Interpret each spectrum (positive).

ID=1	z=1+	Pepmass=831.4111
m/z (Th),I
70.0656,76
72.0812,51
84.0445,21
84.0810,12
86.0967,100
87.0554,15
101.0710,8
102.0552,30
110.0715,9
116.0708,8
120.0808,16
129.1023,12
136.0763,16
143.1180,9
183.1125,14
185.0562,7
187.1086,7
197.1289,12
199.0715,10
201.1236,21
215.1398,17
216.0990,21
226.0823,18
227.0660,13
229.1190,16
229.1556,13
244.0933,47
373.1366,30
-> Fragments with one fitting formula: 143.1180 C7H15N2O+, 136.0763 C8H10NO+, 116.0708 C5H10NO2+, 110.0715 C5H8N3+, 102.0552 C4H8NO2+, 101.0710 C4H9N2O+, 87.0554 C3H7N2O+, 86.0967 C5H12N+, 84.0810 C5H10N+, 84.0445 C4H6NO+, 72.0812 C4H10N+, 70.0656 C4H8N+. No formula scored well. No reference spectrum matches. Eluted at 146 s.

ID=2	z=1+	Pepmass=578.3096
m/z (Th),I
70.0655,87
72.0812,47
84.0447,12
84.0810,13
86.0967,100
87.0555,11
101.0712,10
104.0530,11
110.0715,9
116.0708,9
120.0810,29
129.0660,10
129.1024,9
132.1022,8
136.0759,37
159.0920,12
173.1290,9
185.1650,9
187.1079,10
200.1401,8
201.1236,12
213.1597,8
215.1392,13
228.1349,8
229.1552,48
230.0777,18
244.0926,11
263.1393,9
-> Fragments with one fitting formula: 159.0920 C10H11N2+, 136.0759 C8H10NO+, 132.1022 C6H14NO2+, 129.0660 C5H9N2O2+, 116.0708 C5H10NO2+, 110.0715 C5H8N3+, 101.0712 C4H9N2O+, 87.0555 C3H7N2O+, 86.0967 C5H12N+, 84.0810 C5H10N+, 84.0447 C4H6NO+, 72.0812 C4H10N+, 70.0655 C4H8N+. No formula scored well. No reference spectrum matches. Eluted at 147 s.

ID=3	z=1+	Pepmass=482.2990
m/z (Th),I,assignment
60.0449,5,C2H6NO+
70.0655,43,C4H8N+
72.0811,10,C4H10N+
84.0809,5,C5H10N+
86.0966,38,C5H12N+
116.0707,8,C5H10NO2+
120.0809,100,
121.0843,11,
132.1020,4,C6H14NO2+
136.0758,4,C8H10NO+
143.1179,6,C7H15N2O+
157.0609,7,C6H9N2O3+
169.1337,24,C9H17N2O+
175.0715,5,C6H11N2O4+
187.1080,4,
197.1285,17,C10H17N2O2+
203.0663,7,C7H11N2O5+
263.1393,3,
268.1655,6,C13H22N3O3+
279.1700,13,C15H23N2O3+
312.1913,5,C15H26N3O4+ (loss of C8H14N2O2)
-> Ion formula probably C23H40N5O6+. This spectrum alone may not be enough to confirm it. Confidence 0.57. Eluted at 149 s.

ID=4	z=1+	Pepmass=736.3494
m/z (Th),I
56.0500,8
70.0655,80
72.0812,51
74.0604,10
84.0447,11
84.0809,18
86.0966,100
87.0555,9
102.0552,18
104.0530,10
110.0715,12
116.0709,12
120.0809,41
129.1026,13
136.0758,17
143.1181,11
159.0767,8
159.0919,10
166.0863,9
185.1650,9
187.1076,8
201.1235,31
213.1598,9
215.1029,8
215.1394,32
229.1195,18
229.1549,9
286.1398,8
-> Fragments with one fitting formula: 159.0919 C10H11N2+, 159.0767 C6H11N2O3+, 143.1181 C7H15N2O+, 136.0758 C8H10NO+, 116.0709 C5H10NO2+, 110.0715 C5H8N3+, 102.0552 C4H8NO2+, 87.0555 C3H7N2O+, 86.0966 C5H12N+, 84.0809 C5H10N+, 84.0447 C4H6NO+, 74.0604 C3H8NO+, 72.0812 C4H10N+, 70.0655 C4H8N+, 56.0500 C3H6N+. No formula scored well. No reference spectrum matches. Eluted at 149 s.

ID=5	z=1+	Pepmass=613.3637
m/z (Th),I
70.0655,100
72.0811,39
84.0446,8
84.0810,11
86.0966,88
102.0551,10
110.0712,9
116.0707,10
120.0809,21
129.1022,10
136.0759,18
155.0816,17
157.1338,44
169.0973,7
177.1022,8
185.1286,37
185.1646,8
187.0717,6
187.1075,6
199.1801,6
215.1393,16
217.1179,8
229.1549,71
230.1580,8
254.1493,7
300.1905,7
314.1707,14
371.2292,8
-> Fragments with one fitting formula: 157.1338 C8H17N2O+, 155.0816 C7H11N2O2+, 136.0759 C8H10NO+, 116.0707 C5H10NO2+, 110.0712 C5H8N3+, 102.0551 C4H8NO2+, 86.0966 C5H12N+, 84.0810 C5H10N+, 84.0446 C4H6NO+, 72.0811 C4H10N+, 70.0655 C4H8N+. Ranked ion formulas (unconfirmed): C30H53N4O7S+ (score 0.15, explains 100%). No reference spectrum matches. Eluted at 150 s.

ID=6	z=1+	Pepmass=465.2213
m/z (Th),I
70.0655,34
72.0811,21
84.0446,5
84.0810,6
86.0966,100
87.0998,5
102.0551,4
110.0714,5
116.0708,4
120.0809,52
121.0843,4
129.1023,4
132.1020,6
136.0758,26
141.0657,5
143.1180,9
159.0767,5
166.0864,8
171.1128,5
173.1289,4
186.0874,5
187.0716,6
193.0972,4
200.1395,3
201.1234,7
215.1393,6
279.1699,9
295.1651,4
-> Fragments with one fitting formula: 159.0767 C6H11N2O3+, 143.1180 C7H15N2O+, 141.0657 C6H9N2O2+, 136.0758 C8H10NO+, 132.1020 C6H14NO2+, 110.0714 C5H8N3+, 86.0966 C5H12N+, 84.0810 C5H10N+, 84.0446 C4H6NO+, 72.0811 C4H10N+, 70.0655 C4H8N+. No formula scored well. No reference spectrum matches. Eluted at 150 s.

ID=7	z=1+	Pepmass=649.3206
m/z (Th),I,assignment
56.0501,6,C3H6N+
70.0655,100,C4H8N+
72.0811,77,C4H10N+
74.0604,11,C3H8NO+
84.0447,15,C4H6NO+
84.0809,17,C5H10N+
86.0966,99,C5H12N+
87.0555,7,C3H7N2O+
101.0711,10,C4H9N2O+
102.0553,9,C4H8NO2+
104.0533,8,
110.0714,12,C5H8N3+
116.0704,10,C5H10NO2+
120.0808,36,
129.1022,12,
132.1020,6,C6H14NO2+
136.0758,29,C8H10NO+
141.1025,10,C7H13N2O+
143.1179,7,C7H15N2O+
159.0918,25,C10H11N2+
169.0971,12,C8H13N2O2+
169.1337,12,C9H17N2O+
173.1285,10,C8H17N2O2+
197.1286,14,C10H17N2O2+
201.1234,9,C9H17N2O3+
215.1395,19,C10H19N2O3+
229.1549,8,C11H21N2O3+
263.1395,8,C14H19N2O3+
-> Ion formula probably C30H45N6O10+. Likely class: Polypeptides. This scan alone may not settle the call. Confidence 0.87. Eluted at 151 s.

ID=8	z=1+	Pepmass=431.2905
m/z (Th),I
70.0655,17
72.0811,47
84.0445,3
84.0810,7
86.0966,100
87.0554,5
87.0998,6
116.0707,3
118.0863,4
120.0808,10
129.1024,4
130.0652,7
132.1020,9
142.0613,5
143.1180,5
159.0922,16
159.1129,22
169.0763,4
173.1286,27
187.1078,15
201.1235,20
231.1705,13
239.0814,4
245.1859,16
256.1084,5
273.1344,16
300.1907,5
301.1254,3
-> Ranked ion formulas (unconfirmed): C25H39N2O4+ (score 0.70, explains 89%). If right, neutral C25H38N2O4, [M+H]+. Assuming C25H39N2O4+: main product ions: 245.1859 C12H25N2O3+, 231.1705 C11H23N2O3+, 201.1235 C9H17N2O3+, 187.1078 C8H15N2O3+, 173.1286 C8H17N2O2+, 169.0763 C11H9N2+, 159.1129 C7H15N2O2+, 159.0922 C10H11N2+, 143.1180 C7H15N2O+, 132.1020 C6H14NO2+, 130.0652 C9H8N+, 87.0554 C3H7N2O+, 86.0966 C5H12N+, 84.0810 C5H10N+, 72.0811 C4H10N+, 70.0655 C4H8N+. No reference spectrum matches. Eluted at 153 s.

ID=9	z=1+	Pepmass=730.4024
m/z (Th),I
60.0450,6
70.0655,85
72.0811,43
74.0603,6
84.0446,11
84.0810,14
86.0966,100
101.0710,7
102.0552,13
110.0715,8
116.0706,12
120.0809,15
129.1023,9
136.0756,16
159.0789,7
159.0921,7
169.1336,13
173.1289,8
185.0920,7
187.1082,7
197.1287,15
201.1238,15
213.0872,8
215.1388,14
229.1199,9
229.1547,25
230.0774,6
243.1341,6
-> Fragments with one fitting formula: 173.1289 C8H17N2O2+, 159.0921 C10H11N2+, 116.0706 C5H10NO2+, 102.0552 C4H8NO2+, 101.0710 C4H9N2O+, 86.0966 C5H12N+, 84.0810 C5H10N+, 84.0446 C4H6NO+, 74.0603 C3H8NO+, 72.0811 C4H10N+, 70.0655 C4H8N+, 60.0450 C2H6NO+. No formula scored well. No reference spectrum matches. Eluted at 156 s.

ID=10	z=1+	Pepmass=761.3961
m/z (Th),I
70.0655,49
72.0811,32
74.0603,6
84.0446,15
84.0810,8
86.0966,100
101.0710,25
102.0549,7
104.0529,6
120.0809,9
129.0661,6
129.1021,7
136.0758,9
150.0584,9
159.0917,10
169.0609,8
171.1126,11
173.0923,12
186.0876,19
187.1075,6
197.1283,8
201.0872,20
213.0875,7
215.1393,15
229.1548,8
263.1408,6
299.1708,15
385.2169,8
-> Fragments with one fitting formula: 173.0923 C7H13N2O3+, 169.0609 C7H9N2O3+, 159.0917 C10H11N2+, 136.0758 C8H10NO+, 129.0661 C5H9N2O2+, 102.0549 C4H8NO2+, 101.0710 C4H9N2O+, 86.0966 C5H12N+, 84.0810 C5H10N+, 84.0446 C4H6NO+, 74.0603 C3H8NO+, 72.0811 C4H10N+, 70.0655 C4H8N+. No formula scored well. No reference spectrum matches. Eluted at 157 s.

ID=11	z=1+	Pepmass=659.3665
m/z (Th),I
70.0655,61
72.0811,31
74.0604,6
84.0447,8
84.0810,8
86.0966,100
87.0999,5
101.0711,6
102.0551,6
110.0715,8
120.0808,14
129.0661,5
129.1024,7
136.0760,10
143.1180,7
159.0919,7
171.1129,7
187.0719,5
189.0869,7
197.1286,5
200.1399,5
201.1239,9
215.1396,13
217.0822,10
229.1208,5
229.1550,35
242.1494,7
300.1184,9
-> Fragments with one fitting formula: 159.0919 C10H11N2+, 143.1180 C7H15N2O+, 136.0760 C8H10NO+, 110.0715 C5H8N3+, 102.0551 C4H8NO2+, 101.0711 C4H9N2O+, 86.0966 C5H12N+, 84.0810 C5H10N+, 84.0447 C4H6NO+, 74.0604 C3H8NO+, 72.0811 C4H10N+, 70.0655 C4H8N+. No formula scored well. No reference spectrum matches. Eluted at 157 s.

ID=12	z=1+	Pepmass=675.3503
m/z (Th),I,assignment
56.0501,5,C3H6N+
70.0655,86,C4H8N+
72.0812,33,C4H10N+
74.0603,9,C3H8NO+
84.0445,9,C4H6NO+
84.0809,10,C5H10N+
86.0966,100,C5H12N+
87.0554,6,C3H7N2O+
101.0710,7,C4H9N2O+
102.0550,7,C4H8NO2+
104.0528,10,
110.0714,7,C5H8N3+
116.0707,8,C5H10NO2+
120.0809,18,
129.1021,8,
132.1022,7,C6H14NO2+
136.0758,9,C8H10NO+
159.0917,18,C10H11N2+
173.1289,10,C8H17N2O2+
187.1080,7,C8H15N2O3+
187.1448,6,C9H19N2O2+
201.1235,17,C9H17N2O3+
212.1035,8,C9H14N3O3+
215.1394,19,C10H19N2O3+
226.1181,6,C10H16N3O3+
229.1189,7,
229.1549,18,C11H21N2O3+
263.1390,6,C14H19N2O3+
-> Ion formula probably C36H47N6O7+. Another ion of the same compound would help confirm this. Confidence 0.64. Eluted at 158 s.

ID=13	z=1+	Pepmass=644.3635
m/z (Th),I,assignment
70.0655,66,C4H8N+
72.0811,48,C4H10N+
84.0445,8,C4H6NO+
84.0810,10,C5H10N+
86.0966,100,C5H12N+
87.0553,7,C3H7N2O+
102.0551,7,C4H8NO2+
104.0528,7,
120.0809,14,
129.1024,17,
136.0759,9,C8H10NO+
157.0976,8,C7H13N2O2+
159.0769,7,C6H11N2O3+
183.1130,7,C9H15N2O2+
187.0717,8,C7H11N2O4+
187.1081,8,C8H15N2O3+
187.1442,20,C9H19N2O2+
197.1288,9,C10H17N2O2+
200.1395,25,C9H18N3O2+
201.1236,16,C9H17N2O3+
211.1077,11,C10H15N2O3+
215.1393,19,C10H19N2O3+
217.1183,9,C9H17N2O4+
228.1345,42,C10H18N3O3+
229.1193,10,
229.1552,32,C11H21N2O3+
243.1339,13,C11H19N2O4+
285.1556,24,
-> Ion formula probably C28H50N7O10+. This spectrum alone may not be enough to confirm it. Confidence 0.72. Eluted at 158 s.

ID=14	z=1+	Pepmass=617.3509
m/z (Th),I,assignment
70.0655,37,C4H8N+
72.0811,100,C4H10N+
74.0604,8,C3H8NO+
84.0445,6,C4H6NO+
84.0809,7,C5H10N+
86.0966,93,C5H12N+
87.0999,5,
102.0552,5,C4H8NO2+
104.0529,5,
120.0808,8,
129.1023,6,
132.1020,7,C6H14NO2+
136.0760,6,C8H10NO+
159.0769,5,C6H11N2O3+
159.0920,12,C10H11N2+
173.0559,8,C6H9N2O4+
185.1651,7,C10H21N2O+
187.1444,13,C9H19N2O2+
201.1235,7,C9H17N2O3+
215.1394,25,C10H19N2O3+
229.1549,20,C11H21N2O3+
233.1487,9,
243.1346,5,
244.1293,18,C10H18N3O4+
258.1439,6,
272.1241,41,C11H18N3O5+
273.1278,5,
385.2067,4,
-> Ion formula probably C27H49N6O10+. Confidence 0.59. Eluted at 159 s.

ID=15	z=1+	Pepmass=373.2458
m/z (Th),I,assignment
56.0500,4,C3H6N+
69.0704,4,
70.0655,35,C4H8N+
72.0811,15,C4H10N+
84.0446,4,
84.0810,9,C5H10N+
86.0966,100,C5H12N+
87.0554,4,C3H7N2O+
87.0999,5,
88.0393,3,
104.0529,9,
110.0713,4,C5H8N3+
116.0706,6,C5H10NO2+
120.0810,13,
121.0843,4,
130.0653,3,
132.1020,7,C6H14NO2+
141.1023,10,C7H13N2O+
146.1178,12,C7H16NO2+
155.1180,17,C8H15N2O+
166.0867,4,C9H12NO2+
168.1023,5,C9H14NO2+
183.1130,16,C9H15N2O2+ (loss of C8H18N2O3)
200.1395,86,C9H18N3O2+ (loss of C8H15NO3)
201.1071,3,
201.1427,7,
228.1346,19,C10H18N3O3+ (loss of C7H15NO2)
243.1706,18,C12H23N2O3+ (loss of C5H10N2O2)
-> Ion formula probably C17H33N4O5+. Confidence 0.58. Eluted at 160 s.

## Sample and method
Source: Mus musculus
Instrument: QExactive
Preparation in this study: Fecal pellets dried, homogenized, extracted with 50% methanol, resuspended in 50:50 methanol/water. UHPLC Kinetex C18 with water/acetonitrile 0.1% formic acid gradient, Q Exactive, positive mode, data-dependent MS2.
Material: feces
Strain: DBA/2J
Time: 1 week
Study: Mouse Paroxetine administration
Keywords: fecal metabolome, paroxetine, mouse
